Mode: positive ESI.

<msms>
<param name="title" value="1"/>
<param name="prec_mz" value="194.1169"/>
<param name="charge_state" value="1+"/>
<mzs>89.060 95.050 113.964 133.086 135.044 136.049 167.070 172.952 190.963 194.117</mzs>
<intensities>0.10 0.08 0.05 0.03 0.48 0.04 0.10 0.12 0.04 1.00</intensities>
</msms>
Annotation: Tentative composition C11H16NO2+. Estimated probability 0.90. Retention 5.0 min.
Annotated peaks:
- 194.117 C11H16NO2+ (precursor)
- 135.044 C8H7O2+ loss of C3H9N
- 95.050 C6H7O+ loss of C5H9NO

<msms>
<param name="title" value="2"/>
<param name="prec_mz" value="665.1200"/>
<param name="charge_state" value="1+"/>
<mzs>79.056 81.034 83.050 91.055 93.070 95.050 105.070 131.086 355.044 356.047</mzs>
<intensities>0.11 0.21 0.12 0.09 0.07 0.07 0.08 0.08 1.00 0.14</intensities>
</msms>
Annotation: Fragments with one fitting formula: 131.086 C10H11+, 105.070 C8H9+, 93.070 C7H9+, 91.055 C7H7+, 79.056 C6H7+. No confident formula. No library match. Retention 3.1 min.

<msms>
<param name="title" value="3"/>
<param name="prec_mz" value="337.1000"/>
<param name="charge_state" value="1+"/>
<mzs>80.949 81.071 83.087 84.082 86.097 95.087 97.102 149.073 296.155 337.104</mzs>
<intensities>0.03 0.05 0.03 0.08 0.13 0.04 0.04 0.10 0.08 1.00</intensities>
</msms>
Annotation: Fragments with one fitting formula: 97.102 C7H13+, 95.087 C7H11+, 86.097 C5H12N+, 84.082 C5H10N+, 83.087 C6H11+, 81.071 C6H9+. Possible markers: 86.097 (leucine or isoleucine immonium), 84.082 (lysine or pipecolate immonium). No confident formula. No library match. Retention 4.6 min.

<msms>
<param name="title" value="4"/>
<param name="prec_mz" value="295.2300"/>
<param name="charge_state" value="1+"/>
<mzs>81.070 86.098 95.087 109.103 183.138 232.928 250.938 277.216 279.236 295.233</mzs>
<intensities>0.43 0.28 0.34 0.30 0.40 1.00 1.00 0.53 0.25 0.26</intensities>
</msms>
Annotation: Fragments with one fitting formula: 109.103 C8H13+, 95.087 C7H11+, 86.098 C5H12N+, 81.070 C6H9+. Possible markers: 86.098 (leucine or isoleucine immonium). No confident formula. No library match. Retention 3.7 min.

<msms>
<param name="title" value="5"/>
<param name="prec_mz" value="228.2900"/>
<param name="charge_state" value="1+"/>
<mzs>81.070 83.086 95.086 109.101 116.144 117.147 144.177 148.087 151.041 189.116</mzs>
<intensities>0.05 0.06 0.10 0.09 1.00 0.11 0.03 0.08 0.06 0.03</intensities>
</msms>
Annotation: No confident formula. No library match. Retention 5.0 min.

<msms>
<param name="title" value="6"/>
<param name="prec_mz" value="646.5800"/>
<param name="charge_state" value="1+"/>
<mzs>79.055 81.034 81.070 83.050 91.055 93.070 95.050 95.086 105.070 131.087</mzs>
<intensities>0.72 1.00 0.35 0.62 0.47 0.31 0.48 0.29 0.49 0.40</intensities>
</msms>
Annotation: Fragments with one fitting formula: 105.070 C8H9+, 95.086 C7H11+, 93.070 C7H9+, 91.055 C7H7+, 81.070 C6H9+, 79.055 C6H7+. Possible markers: 91.055 (benzyl or tropylium). No confident formula. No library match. Retention 3.8 min.

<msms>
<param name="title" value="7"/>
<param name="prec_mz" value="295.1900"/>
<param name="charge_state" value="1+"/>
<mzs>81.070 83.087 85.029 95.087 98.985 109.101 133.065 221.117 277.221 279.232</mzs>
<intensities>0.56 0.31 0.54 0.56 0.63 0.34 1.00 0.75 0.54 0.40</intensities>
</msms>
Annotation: Fragments with one fitting formula: 109.101 C8H13+, 95.087 C7H11+, 85.029 C4H5O2+, 83.087 C6H11+, 81.070 C6H9+. No confident formula. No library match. Retention 4.8 min.

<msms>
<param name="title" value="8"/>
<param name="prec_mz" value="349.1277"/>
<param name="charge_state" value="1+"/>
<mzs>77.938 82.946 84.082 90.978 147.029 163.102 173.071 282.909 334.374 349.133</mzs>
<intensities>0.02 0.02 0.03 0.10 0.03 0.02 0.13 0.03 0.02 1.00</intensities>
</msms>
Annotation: Fragments with one fitting formula: 84.082 C5H10N+. Possible markers: 84.082 (lysine or pipecolate immonium). No confident formula. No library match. Retention 3.0 min.

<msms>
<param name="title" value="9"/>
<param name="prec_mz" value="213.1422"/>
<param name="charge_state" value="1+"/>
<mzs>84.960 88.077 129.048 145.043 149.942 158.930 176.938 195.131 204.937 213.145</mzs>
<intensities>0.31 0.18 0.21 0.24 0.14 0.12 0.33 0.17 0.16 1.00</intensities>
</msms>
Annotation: Precursor loses H2O to 195.131. No confident formula. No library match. Retention 3.0 min.

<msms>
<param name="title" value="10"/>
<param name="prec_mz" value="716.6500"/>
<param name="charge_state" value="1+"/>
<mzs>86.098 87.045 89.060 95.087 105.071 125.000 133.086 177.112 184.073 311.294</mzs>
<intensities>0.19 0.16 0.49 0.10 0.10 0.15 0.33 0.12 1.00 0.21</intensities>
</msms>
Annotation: Fragments with one fitting formula: 105.071 C8H9+, 95.087 C7H11+, 89.060 C4H9O2+, 87.045 C4H7O2+, 86.098 C5H12N+. Possible markers: 89.060 (polyethylene glycol unit). No confident formula. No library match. Retention 5.1 min.

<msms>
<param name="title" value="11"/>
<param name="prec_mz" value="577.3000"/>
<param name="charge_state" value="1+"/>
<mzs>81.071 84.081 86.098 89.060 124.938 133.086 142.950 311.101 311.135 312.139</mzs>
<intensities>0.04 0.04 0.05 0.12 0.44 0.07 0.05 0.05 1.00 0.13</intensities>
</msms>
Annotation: Fragments with one fitting formula: 89.060 C4H9O2+, 86.098 C5H12N+. No confident formula. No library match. Retention 4.9 min.

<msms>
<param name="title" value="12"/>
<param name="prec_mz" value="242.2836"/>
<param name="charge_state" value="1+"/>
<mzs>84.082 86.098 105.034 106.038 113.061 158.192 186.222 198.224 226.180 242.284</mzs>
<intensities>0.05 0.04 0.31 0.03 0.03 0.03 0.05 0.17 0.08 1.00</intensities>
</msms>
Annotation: Composition C16H36N+; not identified further. This scan alone may not settle the call. Retention 4.3 min.

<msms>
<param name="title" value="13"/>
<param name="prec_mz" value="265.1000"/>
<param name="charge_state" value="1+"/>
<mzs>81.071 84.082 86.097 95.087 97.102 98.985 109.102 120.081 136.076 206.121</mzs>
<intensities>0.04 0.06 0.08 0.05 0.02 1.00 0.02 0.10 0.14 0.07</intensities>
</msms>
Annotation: Fragments with one fitting formula: 120.081 C8H10N+, 95.087 C7H11+, 86.097 C5H12N+, 84.082 C5H10N+. No confident formula. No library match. Retention 4.1 min.

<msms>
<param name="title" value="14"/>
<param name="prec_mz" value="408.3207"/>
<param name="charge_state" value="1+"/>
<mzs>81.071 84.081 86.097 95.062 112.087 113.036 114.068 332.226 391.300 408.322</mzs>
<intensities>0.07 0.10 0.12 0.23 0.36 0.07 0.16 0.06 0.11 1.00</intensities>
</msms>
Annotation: C23H42N3O3+; most likely C23H41N3O3 as [M+H]+. No structure assigned. Estimated probability 0.83. Retention 4.4 min.
Structure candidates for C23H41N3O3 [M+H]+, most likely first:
- CCCCCCCCCCCCCCCCC(=O)NC(Cc1ncc[nH]1)C(=O)O, p=7%
- 2-(heptadecanoylamino)-3-(1H-imidazol-5-yl)propanoic acid, CCCCCCCCCCCCCCCCC(=O)NC(Cc1cnc[nH]1)C(=O)O (in silico), p=3%
- not listed, p=90%
Annotated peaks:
- 408.322 C23H42N3O3+ (precursor)
- 112.087 C5H10N3+
- 95.062 C5H7N2+
- 86.097 C5H12N+
- 84.081 C5H10N+
- 81.071 C6H9+

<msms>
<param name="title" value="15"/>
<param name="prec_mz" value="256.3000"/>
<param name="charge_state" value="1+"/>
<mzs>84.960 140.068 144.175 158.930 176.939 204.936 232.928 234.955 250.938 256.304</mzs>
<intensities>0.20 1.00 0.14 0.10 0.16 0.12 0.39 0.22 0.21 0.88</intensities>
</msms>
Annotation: Fragments with one fitting formula: 144.175 C9H22N+. No confident formula. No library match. Retention 2.8 min.

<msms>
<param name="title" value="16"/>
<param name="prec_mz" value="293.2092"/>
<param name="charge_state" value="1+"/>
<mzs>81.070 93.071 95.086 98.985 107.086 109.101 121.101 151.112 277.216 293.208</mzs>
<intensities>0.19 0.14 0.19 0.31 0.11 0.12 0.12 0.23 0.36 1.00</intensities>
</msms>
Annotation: Fragments with one fitting formula: 121.101 C9H13+, 109.101 C8H13+, 107.086 C8H11+, 95.086 C7H11+, 93.071 C7H9+, 81.070 C6H9+. No confident formula. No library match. Retention 5.2 min.

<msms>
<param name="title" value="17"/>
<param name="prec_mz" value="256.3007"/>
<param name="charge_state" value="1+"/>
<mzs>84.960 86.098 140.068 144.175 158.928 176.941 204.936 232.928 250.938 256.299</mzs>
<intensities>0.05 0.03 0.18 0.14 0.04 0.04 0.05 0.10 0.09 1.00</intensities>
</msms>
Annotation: Fragments with one fitting formula: 144.175 C9H22N+, 86.098 C5H12N+. Possible markers: 86.098 (leucine or isoleucine immonium). No confident formula. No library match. Retention 3.4 min.

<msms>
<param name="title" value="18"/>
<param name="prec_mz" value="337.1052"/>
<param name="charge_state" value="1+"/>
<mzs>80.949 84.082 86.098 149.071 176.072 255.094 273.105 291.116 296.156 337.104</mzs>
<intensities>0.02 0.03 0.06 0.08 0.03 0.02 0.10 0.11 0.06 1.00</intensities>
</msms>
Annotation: Fragments with one fitting formula: 86.098 C5H12N+, 84.082 C5H10N+. Possible markers: 86.098 (leucine or isoleucine immonium), 84.082 (lysine or pipecolate immonium). No confident formula. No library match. Retention 3.6 min.

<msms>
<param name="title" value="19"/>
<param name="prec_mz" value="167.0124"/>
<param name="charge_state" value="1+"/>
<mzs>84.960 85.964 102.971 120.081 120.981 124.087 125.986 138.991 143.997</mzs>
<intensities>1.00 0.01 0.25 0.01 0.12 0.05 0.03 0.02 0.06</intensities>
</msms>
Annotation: Reads as inorganic or metal-containing ion. Estimated probability 0.80. Retention 4.4 min.

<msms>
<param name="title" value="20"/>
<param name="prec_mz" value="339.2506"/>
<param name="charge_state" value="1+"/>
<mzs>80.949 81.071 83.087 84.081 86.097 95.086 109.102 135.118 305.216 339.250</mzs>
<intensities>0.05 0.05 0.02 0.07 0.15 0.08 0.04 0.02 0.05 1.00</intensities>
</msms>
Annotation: Fragments with one fitting formula: 135.118 C10H15+, 109.102 C8H13+, 95.086 C7H11+, 86.097 C5H12N+, 84.081 C5H10N+, 83.087 C6H11+, 81.071 C6H9+. Possible markers: 86.097 (leucine or isoleucine immonium), 84.081 (lysine or pipecolate immonium). No confident formula. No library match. Retention 4.7 min.

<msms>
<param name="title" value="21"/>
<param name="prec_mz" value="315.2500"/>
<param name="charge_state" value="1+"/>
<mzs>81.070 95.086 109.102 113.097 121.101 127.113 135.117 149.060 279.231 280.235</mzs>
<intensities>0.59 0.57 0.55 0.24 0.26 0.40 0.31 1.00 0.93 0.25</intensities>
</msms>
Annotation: Precursor loses 2 H2O to 279.231. Fragments with one fitting formula: 127.113 C8H15O+, 109.102 C8H13+, 95.086 C7H11+, 81.070 C6H9+. No confident formula. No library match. Retention 4.4 min.

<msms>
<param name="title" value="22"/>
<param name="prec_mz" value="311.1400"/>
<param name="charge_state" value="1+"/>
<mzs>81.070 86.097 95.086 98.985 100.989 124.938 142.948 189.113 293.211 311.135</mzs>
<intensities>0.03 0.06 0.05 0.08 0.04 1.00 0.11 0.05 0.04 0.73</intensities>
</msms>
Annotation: Fragments with one fitting formula: 95.086 C7H11+, 86.097 C5H12N+. No confident formula. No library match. Retention 4.9 min.

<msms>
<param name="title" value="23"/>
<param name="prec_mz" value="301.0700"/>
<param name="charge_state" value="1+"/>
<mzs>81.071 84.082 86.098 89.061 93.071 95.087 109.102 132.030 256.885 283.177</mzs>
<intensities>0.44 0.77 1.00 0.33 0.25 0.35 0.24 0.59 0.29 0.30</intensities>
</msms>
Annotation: Fragments with one fitting formula: 95.087 C7H11+, 93.071 C7H9+, 89.061 C4H9O2+, 86.098 C5H12N+, 84.082 C5H10N+, 81.071 C6H9+. Possible markers: 89.061 (polyethylene glycol unit), 86.098 (leucine or isoleucine immonium), 84.082 (lysine or pipecolate immonium). No confident formula. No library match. Retention 4.1 min.

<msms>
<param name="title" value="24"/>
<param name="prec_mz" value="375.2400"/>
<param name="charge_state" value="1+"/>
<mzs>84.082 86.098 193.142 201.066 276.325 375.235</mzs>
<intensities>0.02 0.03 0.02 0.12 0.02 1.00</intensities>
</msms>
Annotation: Fragments with one fitting formula: 86.098 C5H12N+, 84.082 C5H10N+. Possible markers: 86.098 (leucine or isoleucine immonium), 84.082 (lysine or pipecolate immonium). No confident formula. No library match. Retention 2.9 min.

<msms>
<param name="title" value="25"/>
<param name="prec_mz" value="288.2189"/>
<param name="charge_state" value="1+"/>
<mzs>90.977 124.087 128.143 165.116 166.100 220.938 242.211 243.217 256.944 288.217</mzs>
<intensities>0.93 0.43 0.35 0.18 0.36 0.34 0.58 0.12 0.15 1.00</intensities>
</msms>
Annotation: Fragments with one fitting formula: 128.143 C8H18N+. No confident formula. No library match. Retention 3.0 min.

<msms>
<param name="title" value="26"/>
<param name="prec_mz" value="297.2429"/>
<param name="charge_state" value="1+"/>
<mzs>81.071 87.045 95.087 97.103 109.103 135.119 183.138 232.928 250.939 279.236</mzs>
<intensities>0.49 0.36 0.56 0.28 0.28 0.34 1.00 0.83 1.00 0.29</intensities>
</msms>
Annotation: Fragments with one fitting formula: 109.103 C8H13+, 97.103 C7H13+, 95.087 C7H11+, 87.045 C4H7O2+, 81.071 C6H9+. No confident formula. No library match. Retention 3.2 min.

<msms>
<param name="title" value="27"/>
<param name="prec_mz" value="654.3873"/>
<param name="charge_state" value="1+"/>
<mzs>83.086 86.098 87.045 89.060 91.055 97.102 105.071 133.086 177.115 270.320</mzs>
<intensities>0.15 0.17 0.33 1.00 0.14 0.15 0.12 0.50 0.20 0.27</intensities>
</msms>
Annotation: Fragments with one fitting formula: 105.071 C8H9+, 97.102 C7H13+, 91.055 C7H7+, 89.060 C4H9O2+, 87.045 C4H7O2+, 86.098 C5H12N+, 83.086 C6H11+. Possible markers: 89.060 (polyethylene glycol unit), 86.098 (leucine or isoleucine immonium). No confident formula. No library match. Retention 5.1 min.

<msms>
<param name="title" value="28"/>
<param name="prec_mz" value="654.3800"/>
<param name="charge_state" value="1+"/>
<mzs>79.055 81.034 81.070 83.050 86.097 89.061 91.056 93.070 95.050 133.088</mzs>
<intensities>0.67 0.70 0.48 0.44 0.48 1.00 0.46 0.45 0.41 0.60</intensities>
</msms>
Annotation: Fragments with one fitting formula: 93.070 C7H9+, 91.056 C7H7+, 89.061 C4H9O2+, 86.097 C5H12N+, 83.050 C5H7O+, 81.070 C6H9+, 79.055 C6H7+. Possible markers: 91.056 (benzyl or tropylium), 89.061 (polyethylene glycol unit), 86.097 (leucine or isoleucine immonium). No confident formula. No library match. Retention 4.9 min.

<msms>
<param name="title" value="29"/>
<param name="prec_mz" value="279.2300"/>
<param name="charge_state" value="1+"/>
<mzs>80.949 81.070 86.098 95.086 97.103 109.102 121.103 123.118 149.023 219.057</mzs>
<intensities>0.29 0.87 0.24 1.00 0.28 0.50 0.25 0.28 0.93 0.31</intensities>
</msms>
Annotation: Fragments with one fitting formula: 109.102 C8H13+, 95.086 C7H11+, 86.098 C5H12N+. Possible markers: 86.098 (leucine or isoleucine immonium). No confident formula. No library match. Retention 3.2 min.

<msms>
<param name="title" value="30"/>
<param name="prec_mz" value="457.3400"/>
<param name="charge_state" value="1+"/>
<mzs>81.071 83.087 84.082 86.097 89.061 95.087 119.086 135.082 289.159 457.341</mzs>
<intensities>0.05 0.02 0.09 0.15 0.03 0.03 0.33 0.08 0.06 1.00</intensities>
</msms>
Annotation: Fragments with one fitting formula: 119.086 C9H11+, 95.087 C7H11+, 89.061 C4H9O2+, 86.097 C5H12N+, 84.082 C5H10N+, 83.087 C6H11+, 81.071 C6H9+. Possible markers: 86.097 (leucine or isoleucine immonium), 84.082 (lysine or pipecolate immonium). No confident formula. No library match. Retention 4.9 min.

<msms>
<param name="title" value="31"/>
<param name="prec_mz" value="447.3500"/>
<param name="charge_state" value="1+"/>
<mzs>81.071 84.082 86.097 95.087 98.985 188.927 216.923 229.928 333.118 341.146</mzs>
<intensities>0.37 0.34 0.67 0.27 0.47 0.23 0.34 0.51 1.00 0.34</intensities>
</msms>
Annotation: Fragments with one fitting formula: 95.087 C7H11+, 86.097 C5H12N+, 84.082 C5H10N+, 81.071 C6H9+. Possible markers: 86.097 (leucine or isoleucine immonium), 84.082 (lysine or pipecolate immonium). No confident formula. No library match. Retention 4.9 min.

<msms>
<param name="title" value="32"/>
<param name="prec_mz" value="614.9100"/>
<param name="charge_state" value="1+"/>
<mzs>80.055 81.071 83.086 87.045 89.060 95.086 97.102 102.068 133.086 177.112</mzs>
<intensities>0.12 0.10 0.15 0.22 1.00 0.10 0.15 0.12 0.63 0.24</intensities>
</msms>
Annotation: Fragments with one fitting formula: 97.102 C7H13+, 95.086 C7H11+, 89.060 C4H9O2+, 87.045 C4H7O2+, 83.086 C6H11+, 81.071 C6H9+. Possible markers: 89.060 (polyethylene glycol unit). No confident formula. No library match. Retention 5.1 min.

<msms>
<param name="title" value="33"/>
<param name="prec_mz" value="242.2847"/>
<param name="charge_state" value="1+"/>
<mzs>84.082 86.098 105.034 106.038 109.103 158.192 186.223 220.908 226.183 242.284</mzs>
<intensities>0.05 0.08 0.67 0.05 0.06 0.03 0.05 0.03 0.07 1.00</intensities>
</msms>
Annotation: Tentative composition C16H36N+. Retention 3.0 min.

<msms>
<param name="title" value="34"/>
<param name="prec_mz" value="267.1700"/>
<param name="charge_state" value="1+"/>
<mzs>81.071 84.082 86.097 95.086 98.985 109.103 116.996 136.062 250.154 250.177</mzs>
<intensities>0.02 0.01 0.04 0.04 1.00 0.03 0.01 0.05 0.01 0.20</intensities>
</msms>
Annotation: Likely Tributyl phosphate, CCCCOP(=O)(OCCCC)OCCCC (C12H27O4P, [M+H]+). Class: Organic phosphoric acids and derivatives. Estimated probability 0.88. Retention 4.1 min.
Structure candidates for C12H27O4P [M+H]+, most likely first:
- Tributyl phosphate, CCCCOP(=O)(OCCCC)OCCCC, p=88%
- not listed, p=12%
Annotated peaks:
- 98.985 H4O4P+
- 95.086 C7H11+

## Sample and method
Acquired on: Q Exactive
Run type: blank
Data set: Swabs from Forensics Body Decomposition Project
